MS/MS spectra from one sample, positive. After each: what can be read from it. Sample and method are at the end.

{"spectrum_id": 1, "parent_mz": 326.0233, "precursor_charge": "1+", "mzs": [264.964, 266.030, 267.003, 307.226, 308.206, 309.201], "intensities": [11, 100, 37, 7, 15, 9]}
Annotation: Reads as inorganic or metal-containing ion. This scan alone may not settle the call. RT = 4746 s

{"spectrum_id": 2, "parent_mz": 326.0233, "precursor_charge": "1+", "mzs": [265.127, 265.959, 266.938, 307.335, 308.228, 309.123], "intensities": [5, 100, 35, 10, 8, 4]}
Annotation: Reads as inorganic or metal-containing ion. RT = 4807 s

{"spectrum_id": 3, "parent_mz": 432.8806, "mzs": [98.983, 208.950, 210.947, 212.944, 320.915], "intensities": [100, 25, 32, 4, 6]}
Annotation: Reads as inorganic or metal-containing ion. RT = 4732 s

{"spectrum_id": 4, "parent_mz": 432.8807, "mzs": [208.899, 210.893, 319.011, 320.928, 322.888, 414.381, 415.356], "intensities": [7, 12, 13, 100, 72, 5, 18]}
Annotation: Reads as inorganic or metal-containing ion. This scan alone may not settle the call. RT = 4854 s

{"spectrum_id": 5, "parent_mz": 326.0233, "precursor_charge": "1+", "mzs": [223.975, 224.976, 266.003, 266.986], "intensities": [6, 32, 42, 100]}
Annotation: Reads as inorganic or metal-containing ion. RT = 4683 s

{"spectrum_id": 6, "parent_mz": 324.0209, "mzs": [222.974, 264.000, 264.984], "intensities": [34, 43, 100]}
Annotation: Formula candidates: C18H8ClFNO2+ 0.62; C10H14NO7S2+ 0.22. The first would be C18H7ClFNO2 as [M+H]+. Mass differences fit C2H4O2 to 264.000. RT = 4771 s

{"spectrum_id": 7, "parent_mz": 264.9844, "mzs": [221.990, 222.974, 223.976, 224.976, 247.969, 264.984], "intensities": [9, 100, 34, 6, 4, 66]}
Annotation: Reads as inorganic or metal-containing ion. RT = 4821 s

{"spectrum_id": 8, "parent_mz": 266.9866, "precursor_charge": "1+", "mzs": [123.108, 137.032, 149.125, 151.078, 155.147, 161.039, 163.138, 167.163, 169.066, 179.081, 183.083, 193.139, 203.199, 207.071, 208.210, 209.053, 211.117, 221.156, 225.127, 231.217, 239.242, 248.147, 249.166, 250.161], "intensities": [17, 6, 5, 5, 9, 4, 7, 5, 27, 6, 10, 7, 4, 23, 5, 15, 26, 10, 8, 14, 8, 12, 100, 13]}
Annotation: Reads as inorganic or metal-containing ion. This scan alone may not settle the call. RT = 4714 s

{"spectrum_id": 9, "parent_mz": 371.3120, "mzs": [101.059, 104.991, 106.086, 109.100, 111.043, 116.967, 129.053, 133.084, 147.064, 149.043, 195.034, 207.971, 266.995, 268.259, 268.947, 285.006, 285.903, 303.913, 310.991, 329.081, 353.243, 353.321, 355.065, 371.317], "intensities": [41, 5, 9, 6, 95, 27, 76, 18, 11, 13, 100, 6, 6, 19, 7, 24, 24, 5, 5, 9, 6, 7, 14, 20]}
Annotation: Fragments with one fitting formula: 109.100 C8H13+, 106.086 C4H12NO2+. RT = 4830 s

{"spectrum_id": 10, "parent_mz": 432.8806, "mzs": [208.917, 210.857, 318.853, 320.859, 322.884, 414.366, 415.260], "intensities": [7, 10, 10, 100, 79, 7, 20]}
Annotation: Reads as inorganic or metal-containing ion. This scan alone may not settle the call. RT = 4665 s

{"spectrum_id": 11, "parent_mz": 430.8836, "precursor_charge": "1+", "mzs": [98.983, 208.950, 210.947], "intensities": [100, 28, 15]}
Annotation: Reads as inorganic or metal-containing ion. RT = 4700 s

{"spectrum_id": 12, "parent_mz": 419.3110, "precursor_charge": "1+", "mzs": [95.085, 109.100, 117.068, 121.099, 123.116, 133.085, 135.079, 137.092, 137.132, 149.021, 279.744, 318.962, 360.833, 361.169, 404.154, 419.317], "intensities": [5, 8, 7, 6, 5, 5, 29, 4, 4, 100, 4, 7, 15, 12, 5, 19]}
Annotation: Fragments with one fitting formula: 123.116 C9H15+, 95.085 C7H11+. RT = 4758 s

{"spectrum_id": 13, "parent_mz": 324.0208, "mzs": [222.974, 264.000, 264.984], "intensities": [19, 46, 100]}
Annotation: Reads as inorganic or metal-containing ion. This scan alone may not settle the call. RT = 4679 s

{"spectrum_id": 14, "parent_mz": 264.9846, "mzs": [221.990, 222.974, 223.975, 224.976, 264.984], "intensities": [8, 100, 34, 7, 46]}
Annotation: Reads as inorganic or metal-containing ion. RT = 4701 s

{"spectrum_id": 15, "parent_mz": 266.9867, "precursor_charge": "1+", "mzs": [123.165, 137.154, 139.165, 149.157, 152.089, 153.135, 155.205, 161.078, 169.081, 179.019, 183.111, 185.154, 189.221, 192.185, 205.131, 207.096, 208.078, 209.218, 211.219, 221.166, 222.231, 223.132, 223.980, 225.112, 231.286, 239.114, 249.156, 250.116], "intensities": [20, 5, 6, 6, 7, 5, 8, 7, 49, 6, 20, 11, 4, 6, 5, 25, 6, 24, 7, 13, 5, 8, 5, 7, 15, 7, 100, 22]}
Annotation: Reads as inorganic or metal-containing ion. This scan alone may not settle the call. RT = 4836 s

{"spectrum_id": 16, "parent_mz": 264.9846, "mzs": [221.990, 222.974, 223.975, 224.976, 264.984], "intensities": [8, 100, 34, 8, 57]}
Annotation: Reads as inorganic or metal-containing ion. RT = 4760 s

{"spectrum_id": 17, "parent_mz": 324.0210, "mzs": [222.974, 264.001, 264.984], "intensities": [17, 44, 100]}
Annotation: Formula candidates: C18H8ClFNO2+ 0.62; C10H14NO7S2+ 0.19. The first would be C18H7ClFNO2 as [M+H]+. Mass differences fit C2H4O2 to 264.001. RT = 4829 s

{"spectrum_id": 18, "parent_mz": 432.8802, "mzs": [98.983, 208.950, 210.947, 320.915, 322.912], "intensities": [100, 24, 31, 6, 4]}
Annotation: Reads as inorganic or metal-containing ion. RT = 4792 s

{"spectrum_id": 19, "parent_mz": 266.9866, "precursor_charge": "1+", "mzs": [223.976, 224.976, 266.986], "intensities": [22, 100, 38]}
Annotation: Reads as inorganic or metal-containing ion. RT = 4774 s

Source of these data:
Source: Homo sapiens
MS platform: LTQ Orbitrap Velos
Treatment: pandemic H1N1 influenza virus (Cal04)
Material: cultured lung cells, lipid extract
Extract: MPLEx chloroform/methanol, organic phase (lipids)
Strain: Calu-3
Time: 36 h
Method: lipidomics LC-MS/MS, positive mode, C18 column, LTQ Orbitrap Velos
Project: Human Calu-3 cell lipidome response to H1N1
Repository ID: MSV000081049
